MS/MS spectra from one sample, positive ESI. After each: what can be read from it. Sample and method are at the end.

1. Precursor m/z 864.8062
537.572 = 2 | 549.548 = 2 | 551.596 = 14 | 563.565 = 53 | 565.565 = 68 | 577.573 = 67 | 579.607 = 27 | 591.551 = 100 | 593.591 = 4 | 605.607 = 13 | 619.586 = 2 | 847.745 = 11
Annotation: The ion is C54H106NO6+. This scan alone may not settle the call. RT = 1711 s

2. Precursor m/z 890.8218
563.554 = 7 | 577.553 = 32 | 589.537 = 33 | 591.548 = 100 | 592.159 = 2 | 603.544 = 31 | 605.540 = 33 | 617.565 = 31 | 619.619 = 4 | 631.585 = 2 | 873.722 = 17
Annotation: The ion is C56H108NO6+. RT = 1711 s

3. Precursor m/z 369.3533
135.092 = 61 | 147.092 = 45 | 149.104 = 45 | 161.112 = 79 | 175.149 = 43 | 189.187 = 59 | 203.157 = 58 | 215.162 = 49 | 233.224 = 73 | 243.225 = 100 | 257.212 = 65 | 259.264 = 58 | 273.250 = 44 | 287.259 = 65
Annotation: The ion is C27H45+. This scan alone may not settle the call. Some main peaks are unassigned, so the spectrum may be mixed. RT = 1712 s

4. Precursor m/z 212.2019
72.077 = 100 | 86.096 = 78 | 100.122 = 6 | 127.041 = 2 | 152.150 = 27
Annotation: Best ion formula, uncertain: C13H26NO+. Some main peaks are unassigned, so the spectrum may be mixed. RT = 1714 s

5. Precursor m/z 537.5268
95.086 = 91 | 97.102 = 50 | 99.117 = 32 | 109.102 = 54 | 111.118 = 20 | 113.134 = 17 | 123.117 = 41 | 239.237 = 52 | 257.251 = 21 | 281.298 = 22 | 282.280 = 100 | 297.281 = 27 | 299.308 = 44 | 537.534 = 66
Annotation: Low-mass fragments fit 123.117 C9H15+, 109.102 C8H13+, 99.117 C7H15+, 97.102 C7H13+, 95.086 C7H11+. No confident formula. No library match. RT = 1716 s

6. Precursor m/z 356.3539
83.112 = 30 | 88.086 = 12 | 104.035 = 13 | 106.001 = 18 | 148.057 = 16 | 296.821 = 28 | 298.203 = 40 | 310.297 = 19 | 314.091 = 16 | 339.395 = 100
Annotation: Best ion formula, uncertain: C22H46NO2+. RT = 1717 s

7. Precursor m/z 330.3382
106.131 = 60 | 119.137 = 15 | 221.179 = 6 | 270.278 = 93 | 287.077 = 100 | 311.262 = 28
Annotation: Best ion formula, uncertain: C20H44NO2+. Some main peaks are unassigned, so the spectrum may be mixed. RT = 1718 s

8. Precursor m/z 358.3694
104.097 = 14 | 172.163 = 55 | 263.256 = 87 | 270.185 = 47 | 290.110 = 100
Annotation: The ion is C22H48NO2+. Some main peaks are unassigned, so the spectrum may be mixed. RT = 1718 s

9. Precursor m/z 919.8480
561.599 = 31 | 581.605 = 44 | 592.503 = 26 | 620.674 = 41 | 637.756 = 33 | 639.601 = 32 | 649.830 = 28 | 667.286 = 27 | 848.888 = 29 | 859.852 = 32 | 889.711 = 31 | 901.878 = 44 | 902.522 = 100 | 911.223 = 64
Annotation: Best ion formula, uncertain: C57H111N2O6+. Another ion of the same compound would help confirm this. RT = 1721 s

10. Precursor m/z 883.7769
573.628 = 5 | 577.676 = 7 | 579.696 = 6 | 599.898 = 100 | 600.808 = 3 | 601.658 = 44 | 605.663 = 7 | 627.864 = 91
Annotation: The ion is C55H104NaO6+. This scan alone may not settle the call. Some main peaks are unassigned, so the spectrum may be mixed. RT = 1721 s

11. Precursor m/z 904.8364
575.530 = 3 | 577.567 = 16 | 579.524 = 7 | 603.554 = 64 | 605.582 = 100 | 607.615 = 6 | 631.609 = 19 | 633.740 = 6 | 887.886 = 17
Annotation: Best ion formula, uncertain: C57H110NO6+. RT = 1726 s

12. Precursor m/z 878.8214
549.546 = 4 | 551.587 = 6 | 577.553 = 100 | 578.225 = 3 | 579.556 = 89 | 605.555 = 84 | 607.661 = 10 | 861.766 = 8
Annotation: The ion is C55H108NO6+. This scan alone may not settle the call. RT = 1728 s

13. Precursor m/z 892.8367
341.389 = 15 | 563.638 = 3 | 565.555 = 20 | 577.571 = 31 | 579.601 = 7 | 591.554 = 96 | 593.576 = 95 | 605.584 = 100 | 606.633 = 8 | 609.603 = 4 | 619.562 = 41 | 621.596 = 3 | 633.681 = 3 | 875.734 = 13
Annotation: Best ion formula, uncertain: C56H110NO6+. RT = 1730 s

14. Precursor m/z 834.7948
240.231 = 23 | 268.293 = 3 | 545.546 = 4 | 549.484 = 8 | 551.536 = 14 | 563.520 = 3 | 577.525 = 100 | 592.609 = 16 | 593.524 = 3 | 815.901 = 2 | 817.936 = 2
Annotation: Best ion formula, uncertain: C53H104NO5+. This scan alone may not settle the call. Some main peaks are unassigned, so the spectrum may be mixed. RT = 1731 s

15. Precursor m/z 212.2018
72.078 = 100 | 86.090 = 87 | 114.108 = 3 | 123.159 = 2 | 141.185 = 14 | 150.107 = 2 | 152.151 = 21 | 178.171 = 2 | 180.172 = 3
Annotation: Best ion formula, uncertain: C13H26NO+. This scan alone may not settle the call. Some main peaks are unassigned, so the spectrum may be mixed. RT = 1734 s

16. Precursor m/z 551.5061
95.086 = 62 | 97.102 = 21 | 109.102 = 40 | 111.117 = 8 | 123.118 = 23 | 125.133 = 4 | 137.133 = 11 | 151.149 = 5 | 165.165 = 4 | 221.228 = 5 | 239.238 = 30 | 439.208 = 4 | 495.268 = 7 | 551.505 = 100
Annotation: The ion is C35H67O4+. Confidence 1.00. RT = 1735 s.
Assigned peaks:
95.086: C7H11+
97.102: C7H13+
109.102: C8H13+
111.117: C8H15+
123.118: C9H15+
125.133: C9H17+
137.133: C10H17+
151.149: C11H19+
165.165: C12H21+
221.228: C16H29+
239.238: C16H31O+
551.505: C35H67O4+ precursor

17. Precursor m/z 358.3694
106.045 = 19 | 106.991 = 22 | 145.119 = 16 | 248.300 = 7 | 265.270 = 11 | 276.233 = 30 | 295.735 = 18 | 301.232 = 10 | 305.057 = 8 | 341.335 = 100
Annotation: Best ion formula, uncertain: C22H48NO2+. RT = 1737 s

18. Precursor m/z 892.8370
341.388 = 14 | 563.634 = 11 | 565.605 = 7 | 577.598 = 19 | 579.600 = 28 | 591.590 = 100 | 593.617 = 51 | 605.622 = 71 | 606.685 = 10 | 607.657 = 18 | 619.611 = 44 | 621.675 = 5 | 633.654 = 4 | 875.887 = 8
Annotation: Best ion formula, uncertain: C56H110NO6+. This scan alone may not settle the call. RT = 1739 s

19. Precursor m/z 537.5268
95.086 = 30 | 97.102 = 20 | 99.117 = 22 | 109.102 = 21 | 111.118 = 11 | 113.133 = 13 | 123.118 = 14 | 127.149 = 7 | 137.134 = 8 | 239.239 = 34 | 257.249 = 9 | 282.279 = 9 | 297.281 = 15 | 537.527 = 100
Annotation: Formula candidates: C35H69O3+ (score 0.87, explains 92%). The first would be C35H68O3 as [M+H]+. Under C35H69O3+: fragment formulas: 297.281 C19H37O2+, 257.249 C16H33O2+, 239.239 C16H31O+, 137.134 C10H17+, 127.149 C9H19+, 123.118 C9H15+, 113.133 C8H17+, 111.118 C8H15+, 109.102 C8H13+, 99.117 C7H15+, 97.102 C7H13+, 95.086 C7H11+. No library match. RT = 1740 s

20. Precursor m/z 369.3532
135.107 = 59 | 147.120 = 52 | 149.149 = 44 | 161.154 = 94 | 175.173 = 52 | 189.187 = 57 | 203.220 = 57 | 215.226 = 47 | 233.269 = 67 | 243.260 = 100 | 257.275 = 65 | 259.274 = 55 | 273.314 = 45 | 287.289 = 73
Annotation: The ion is C27H45+. This scan alone may not settle the call. Some main peaks are unassigned, so the spectrum may be mixed. RT = 1742 s

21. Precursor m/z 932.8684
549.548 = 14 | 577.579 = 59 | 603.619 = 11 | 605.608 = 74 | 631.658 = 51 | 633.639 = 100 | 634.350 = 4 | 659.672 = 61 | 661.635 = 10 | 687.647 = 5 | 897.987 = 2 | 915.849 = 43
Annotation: Best ion formula, uncertain: C59H114NO6+. RT = 1743 s

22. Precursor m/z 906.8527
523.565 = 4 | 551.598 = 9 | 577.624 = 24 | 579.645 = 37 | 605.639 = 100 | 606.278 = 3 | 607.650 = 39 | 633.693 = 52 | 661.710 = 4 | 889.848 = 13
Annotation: Best ion formula, uncertain: C57H112NO6+. RT = 1745 s

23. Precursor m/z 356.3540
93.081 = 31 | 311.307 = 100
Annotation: The ion is C22H46NO2+. This scan alone may not settle the call. RT = 1747 s

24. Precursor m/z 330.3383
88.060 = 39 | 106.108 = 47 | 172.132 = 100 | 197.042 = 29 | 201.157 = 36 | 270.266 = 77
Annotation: Likely formula C20H40O2 ([M+NH4]+, ion C20H44NO2+). Some main peaks are unassigned, so the spectrum may be mixed. RT = 1747 s

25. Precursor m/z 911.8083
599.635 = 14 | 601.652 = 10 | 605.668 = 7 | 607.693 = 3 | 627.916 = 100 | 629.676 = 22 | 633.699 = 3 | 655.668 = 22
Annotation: The ion is C57H108NaO6+. This scan alone may not settle the call. RT = 1747 s

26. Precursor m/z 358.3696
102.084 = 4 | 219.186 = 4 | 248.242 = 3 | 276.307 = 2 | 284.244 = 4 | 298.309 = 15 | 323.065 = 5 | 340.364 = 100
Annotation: Best ion formula, uncertain: C22H48NO2+. RT = 1748 s

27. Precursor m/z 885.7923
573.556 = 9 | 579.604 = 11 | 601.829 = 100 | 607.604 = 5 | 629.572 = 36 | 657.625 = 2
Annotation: The ion is C55H106NaO6+. This scan alone may not settle the call. Some main peaks are unassigned, so the spectrum may be mixed. RT = 1750 s

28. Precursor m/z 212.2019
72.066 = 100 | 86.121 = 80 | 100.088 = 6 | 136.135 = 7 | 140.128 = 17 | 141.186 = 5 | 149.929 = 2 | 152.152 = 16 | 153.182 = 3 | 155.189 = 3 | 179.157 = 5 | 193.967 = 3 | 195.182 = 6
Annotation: Best ion formula, uncertain: C13H26NO+. Some main peaks are unassigned, so the spectrum may be mixed. RT = 1754 s

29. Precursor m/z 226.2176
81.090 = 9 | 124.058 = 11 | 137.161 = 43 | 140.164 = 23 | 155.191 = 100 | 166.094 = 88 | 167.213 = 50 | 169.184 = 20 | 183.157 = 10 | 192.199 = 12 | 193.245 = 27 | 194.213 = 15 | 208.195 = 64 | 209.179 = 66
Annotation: Best ion formula, uncertain: C14H28NO+. This scan alone may not settle the call. Some main peaks are unassigned, so the spectrum may be mixed. RT = 1756 s

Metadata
Species: Homo sapiens
MS platform: LTQ Orbitrap Velos
Preparation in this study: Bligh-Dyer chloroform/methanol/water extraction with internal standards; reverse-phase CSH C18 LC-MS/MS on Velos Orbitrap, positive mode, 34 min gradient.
This injection: material: cells; time: 48 h; treatment: viral protein orf7b plasmid; strain: HEK293T
Project: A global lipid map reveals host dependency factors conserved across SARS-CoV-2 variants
